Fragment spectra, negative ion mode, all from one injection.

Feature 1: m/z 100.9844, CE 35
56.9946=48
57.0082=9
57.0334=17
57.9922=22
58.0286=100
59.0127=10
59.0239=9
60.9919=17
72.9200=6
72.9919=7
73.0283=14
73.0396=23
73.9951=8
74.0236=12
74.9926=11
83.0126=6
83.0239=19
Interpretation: Losses from the precursor: CO2 to 56.9946. The spectrum may be mixed. Elutes at 24.0 min.

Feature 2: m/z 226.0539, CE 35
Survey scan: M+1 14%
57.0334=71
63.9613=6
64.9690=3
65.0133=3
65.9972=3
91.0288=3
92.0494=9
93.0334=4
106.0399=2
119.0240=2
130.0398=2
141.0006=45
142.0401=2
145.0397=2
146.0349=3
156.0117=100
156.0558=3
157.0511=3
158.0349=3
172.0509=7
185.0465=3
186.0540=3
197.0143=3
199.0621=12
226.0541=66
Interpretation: Fragments with one fitting formula: 92.0494 C6H6N-, 57.0334 C3H5O-. Elutes at 24.0 min.

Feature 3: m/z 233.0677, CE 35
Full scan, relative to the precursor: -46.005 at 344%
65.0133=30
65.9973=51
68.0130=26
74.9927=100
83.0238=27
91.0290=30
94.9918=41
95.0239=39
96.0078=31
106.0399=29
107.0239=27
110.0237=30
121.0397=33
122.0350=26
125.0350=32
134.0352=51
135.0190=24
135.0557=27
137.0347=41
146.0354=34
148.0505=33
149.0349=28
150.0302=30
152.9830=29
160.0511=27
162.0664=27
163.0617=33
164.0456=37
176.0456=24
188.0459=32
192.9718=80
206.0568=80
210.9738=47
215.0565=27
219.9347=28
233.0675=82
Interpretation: Fragments with one fitting formula: 122.0350 C5H4N3O-, 110.0237 C5H4NO2-, 106.0399 C5H4N3-, 96.0078 C4H2NO2-, 95.0239 C4H3N2O-, 91.0290 C5H3N2-, 83.0238 C3H3N2O-, 68.0130 C3H2NO-. Elutes at 24.0 min.

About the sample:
Mass spectrometer: Q Exactive
Method: HILIC negative mode DDA
Material: standard mix of compounds in water
Run type: standard
Sample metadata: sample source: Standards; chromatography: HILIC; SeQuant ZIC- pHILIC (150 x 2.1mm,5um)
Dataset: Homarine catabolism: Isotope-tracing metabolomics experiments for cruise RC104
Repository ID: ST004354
